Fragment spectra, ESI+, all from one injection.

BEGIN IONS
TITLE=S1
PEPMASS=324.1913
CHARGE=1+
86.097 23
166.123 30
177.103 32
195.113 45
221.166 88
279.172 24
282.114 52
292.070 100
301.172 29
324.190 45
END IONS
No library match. No confident formula. Mass differences fit CH3NO to 279.172. Small ions: 166.123 C10H16NO+, 86.097 C5H12N+. RT = 635 s

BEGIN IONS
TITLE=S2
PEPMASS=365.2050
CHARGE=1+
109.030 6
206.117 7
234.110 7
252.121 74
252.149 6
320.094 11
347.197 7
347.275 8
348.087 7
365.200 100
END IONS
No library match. No confident formula. RT = 635 s

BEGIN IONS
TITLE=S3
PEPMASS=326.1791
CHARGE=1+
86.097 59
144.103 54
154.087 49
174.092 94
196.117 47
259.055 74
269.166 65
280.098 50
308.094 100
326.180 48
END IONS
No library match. No confident formula. Small ions: 154.087 C8H12NO2+, 144.103 C7H14NO2+, 86.097 C5H12N+. RT = 635 s

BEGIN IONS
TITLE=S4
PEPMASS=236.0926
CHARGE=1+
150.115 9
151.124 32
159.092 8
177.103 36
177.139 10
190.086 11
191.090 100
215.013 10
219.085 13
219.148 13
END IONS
Ion formula C12H14NO4+; adduct and structure open. A better scan would help confirm this. Some main peaks are unassigned, so the spectrum may be mixed. RT = 636 s

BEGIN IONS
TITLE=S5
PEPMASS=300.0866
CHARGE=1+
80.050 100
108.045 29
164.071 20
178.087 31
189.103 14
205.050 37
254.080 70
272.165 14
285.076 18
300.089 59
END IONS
Probably not a sample metabolite as such: calcium adduct ion, CaC10H18N3O5+. Estimated probability 0.55. RT = 636 s

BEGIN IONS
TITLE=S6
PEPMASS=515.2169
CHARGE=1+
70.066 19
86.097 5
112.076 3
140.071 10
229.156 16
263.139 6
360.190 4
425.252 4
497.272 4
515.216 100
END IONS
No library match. No confident formula. Small ions: 140.071 C7H10NO2+, 112.076 C6H10NO+, 86.097 C5H12N+. RT = 636 s

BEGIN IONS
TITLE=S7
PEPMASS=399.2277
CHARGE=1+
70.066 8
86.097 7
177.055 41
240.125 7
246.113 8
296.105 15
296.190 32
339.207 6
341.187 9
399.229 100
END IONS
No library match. No confident formula. Small ions: 86.097 C5H12N+. RT = 636 s

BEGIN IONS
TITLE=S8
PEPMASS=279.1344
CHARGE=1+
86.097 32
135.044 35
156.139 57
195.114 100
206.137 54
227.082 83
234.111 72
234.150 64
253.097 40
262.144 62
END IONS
Tentative composition C14H19N2O4+. A better scan would help confirm this. RT = 636 s

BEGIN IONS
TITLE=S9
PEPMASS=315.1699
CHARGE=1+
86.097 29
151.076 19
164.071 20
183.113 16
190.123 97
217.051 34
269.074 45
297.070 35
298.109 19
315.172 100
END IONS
Ion formula C18H23N2O3+; adduct and structure open. A better scan would help confirm this. Estimated probability 0.92. RT = 637 s

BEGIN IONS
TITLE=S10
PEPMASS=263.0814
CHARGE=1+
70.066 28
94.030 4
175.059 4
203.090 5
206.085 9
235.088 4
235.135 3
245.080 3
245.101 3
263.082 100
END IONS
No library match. Tentative formulas, best first: C16H11N2O2+ 0.72. If C16H11N2O2+: peaks explained: 235.088 C15H11N2O+, 94.030 C5H4NO+. Mass differences fit CO to 235.088. RT = 637 s

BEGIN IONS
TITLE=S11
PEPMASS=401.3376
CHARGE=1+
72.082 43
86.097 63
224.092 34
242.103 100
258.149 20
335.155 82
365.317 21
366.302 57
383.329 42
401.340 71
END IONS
Likely formula C22H44N2O4 ([M+H]+, ion C22H45N2O4+). Estimated probability 0.81. RT = 637 s

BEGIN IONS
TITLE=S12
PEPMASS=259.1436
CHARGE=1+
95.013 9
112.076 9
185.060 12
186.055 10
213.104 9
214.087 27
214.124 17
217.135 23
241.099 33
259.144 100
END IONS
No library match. No confident formula. Mass differences fit C2H2O to 217.135, CH3NO to 214.124, C2H7N to 214.087. Small ions: 112.076 C6H10NO+, 95.013 C5H3O2+. RT = 637 s

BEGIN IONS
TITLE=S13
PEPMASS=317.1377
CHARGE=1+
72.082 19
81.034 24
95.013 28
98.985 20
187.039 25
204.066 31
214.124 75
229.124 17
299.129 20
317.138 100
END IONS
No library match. Tentative formulas, best first: C12H22N4O4P+ 0.36. Mass differences fit H2O to 299.129. Small ions: 95.013 C5H3O2+, 81.034 C5H5O+, 72.082 C4H10N+. RT = 638 s

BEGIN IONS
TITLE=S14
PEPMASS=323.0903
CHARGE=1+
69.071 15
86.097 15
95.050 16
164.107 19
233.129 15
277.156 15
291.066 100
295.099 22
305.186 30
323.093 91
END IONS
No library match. No confident formula. Mass differences fit CH4O to 291.066. Small ions: 164.107 C10H14NO+, 95.050 C6H7O+, 86.097 C5H12N+. RT = 638 s

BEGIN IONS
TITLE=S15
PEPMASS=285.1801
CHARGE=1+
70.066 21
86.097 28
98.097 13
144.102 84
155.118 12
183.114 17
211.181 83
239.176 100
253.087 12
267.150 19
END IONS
Main product ions: 239.176 C13H23N2O2+, 211.181 C12H23N2O+, 183.114 C9H15N2O2+, 144.102 C7H14NO2+, 86.097 C5H12N+, 70.066 C4H8N+. Likely formula C14H24N2O4 ([M+H]+, ion C14H25N2O4+). Likely class: Carboxylic acids and derivatives. Estimated probability 0.85. RT = 638 s

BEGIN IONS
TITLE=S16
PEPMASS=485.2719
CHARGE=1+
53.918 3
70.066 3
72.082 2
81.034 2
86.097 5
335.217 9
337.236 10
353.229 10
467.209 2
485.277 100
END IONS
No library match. No confident formula. Small ions: 86.097 C5H12N+, 81.034 C5H5O+, 72.082 C4H10N+, 70.066 C4H8N+. RT = 638 s

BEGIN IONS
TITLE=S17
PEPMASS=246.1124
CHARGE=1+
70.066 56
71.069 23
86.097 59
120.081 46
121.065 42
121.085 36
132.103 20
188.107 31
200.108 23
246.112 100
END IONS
Ion formula C14H16NO3+; adduct and structure open. Estimated probability 1.00. RT = 638 s

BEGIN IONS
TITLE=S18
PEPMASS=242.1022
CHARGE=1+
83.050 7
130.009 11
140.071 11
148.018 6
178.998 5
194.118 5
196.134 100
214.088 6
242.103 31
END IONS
Tentative composition C11H16NO5+. RT = 638 s

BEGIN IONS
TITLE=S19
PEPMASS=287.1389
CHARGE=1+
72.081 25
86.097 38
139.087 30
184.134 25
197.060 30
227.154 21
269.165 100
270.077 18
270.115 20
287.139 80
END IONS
Tentative composition C16H19N2O3+. Estimated probability 0.87. RT = 639 s

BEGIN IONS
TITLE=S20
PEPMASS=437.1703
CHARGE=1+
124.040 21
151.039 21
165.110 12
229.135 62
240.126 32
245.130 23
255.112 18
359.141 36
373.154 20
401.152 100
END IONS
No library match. No confident formula. Mass differences fit 2 H2O to 401.152. Small ions: 124.040 C6H6NO2+. RT = 640 s

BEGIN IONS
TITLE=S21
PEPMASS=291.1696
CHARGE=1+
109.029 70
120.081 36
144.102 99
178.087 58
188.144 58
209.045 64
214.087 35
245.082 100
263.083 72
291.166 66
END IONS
Probably not a sample metabolite as such: calcium adduct ion, CaC10H27N4O3+. Estimated probability 0.52. RT = 640 s

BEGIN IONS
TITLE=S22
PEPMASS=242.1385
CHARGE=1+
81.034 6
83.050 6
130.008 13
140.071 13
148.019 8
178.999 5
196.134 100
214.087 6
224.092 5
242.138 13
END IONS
Likely formula C12H19NO4 ([M+H]+, ion C12H20NO4+). Estimated probability 0.85. RT = 640 s

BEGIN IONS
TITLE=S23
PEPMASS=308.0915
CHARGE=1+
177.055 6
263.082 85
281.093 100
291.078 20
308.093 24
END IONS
Tentative composition C18H14NO4+. A better scan would help confirm this. Some main peaks are unassigned, so the spectrum may be mixed. RT = 640 s

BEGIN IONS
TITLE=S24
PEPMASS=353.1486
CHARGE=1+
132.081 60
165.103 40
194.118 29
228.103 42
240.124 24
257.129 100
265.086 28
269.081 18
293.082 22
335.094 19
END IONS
Likely formula C20H20N2O4 ([M+H]+, ion C20H21N2O4+). A better scan would help confirm this. Estimated probability 0.77. RT = 641 s

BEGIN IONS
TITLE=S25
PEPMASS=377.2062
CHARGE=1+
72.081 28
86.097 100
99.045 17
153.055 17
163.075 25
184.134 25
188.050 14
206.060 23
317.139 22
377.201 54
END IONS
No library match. No confident formula. Small ions: 99.045 C5H7O2+, 86.097 C5H12N+, 72.081 C4H10N+. RT = 641 s

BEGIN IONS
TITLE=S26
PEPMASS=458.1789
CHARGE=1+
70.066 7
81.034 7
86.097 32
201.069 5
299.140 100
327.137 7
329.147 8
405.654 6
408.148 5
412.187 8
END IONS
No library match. No confident formula. Small ions: 86.097 C5H12N+, 81.034 C5H5O+. RT = 641 s

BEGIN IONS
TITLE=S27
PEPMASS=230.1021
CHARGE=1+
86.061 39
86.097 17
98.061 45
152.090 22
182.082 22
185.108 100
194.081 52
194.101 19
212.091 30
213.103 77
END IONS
Fragments: 194.081 C10H12NO3+, 182.082 C9H12NO3+, 98.061 C5H8NO+, 86.097 C5H12N+, 86.061 C4H8NO+. Ion formula C10H16NO5+; adduct and structure open. RT = 641 s

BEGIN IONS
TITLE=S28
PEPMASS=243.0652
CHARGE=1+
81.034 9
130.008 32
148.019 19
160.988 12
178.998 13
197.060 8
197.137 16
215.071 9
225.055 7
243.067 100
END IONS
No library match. No confident formula. Mass differences fit H2O to 225.055, CO to 215.071, CH2O2 to 197.060. Small ions: 81.034 C5H5O+. RT = 641 s

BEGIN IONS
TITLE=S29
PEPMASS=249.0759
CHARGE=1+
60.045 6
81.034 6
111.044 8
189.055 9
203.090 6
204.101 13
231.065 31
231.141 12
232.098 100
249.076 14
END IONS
Ion formula C13H13O5+; adduct and structure open. A better scan would help confirm this. Some main peaks are unassigned, so the spectrum may be mixed. RT = 641 s

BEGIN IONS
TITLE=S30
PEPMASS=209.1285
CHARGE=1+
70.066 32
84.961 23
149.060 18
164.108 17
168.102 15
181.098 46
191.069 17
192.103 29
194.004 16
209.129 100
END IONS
Fragments: 181.098 C9H13N2O2+, 70.066 C4H8N+. Tentative composition C11H17N2O2+. Estimated probability 0.84. RT = 642 s

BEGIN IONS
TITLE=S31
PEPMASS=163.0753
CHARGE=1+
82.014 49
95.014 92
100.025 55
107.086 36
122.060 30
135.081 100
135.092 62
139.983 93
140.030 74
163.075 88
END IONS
Ion formula C10H11O2+; adduct and structure open. RT = 642 s

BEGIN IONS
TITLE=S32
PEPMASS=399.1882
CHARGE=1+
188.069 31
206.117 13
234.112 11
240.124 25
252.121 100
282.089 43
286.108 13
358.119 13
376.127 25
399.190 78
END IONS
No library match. No confident formula. RT = 642 s

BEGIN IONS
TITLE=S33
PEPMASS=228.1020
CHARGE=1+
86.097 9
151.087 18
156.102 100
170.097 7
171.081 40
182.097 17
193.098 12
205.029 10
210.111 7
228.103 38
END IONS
Tentative composition C14H14NO2+. The call may need more than this one scan. RT = 642 s

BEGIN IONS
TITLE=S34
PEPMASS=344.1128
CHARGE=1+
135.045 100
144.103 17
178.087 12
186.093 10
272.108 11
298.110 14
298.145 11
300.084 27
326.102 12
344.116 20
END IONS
Likely formula C18H17NO6 ([M+H]+, ion C18H18NO6+). Estimated probability 0.75. RT = 642 s

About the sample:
Source given for the study: cereal vinegar sediment (food)
Instrument: Q Exactive HF-X
Extract: 80% methanol
Method: positive mode, HSS T3, Q Exactive HF-X
Material: cereal vinegar sediment
Project: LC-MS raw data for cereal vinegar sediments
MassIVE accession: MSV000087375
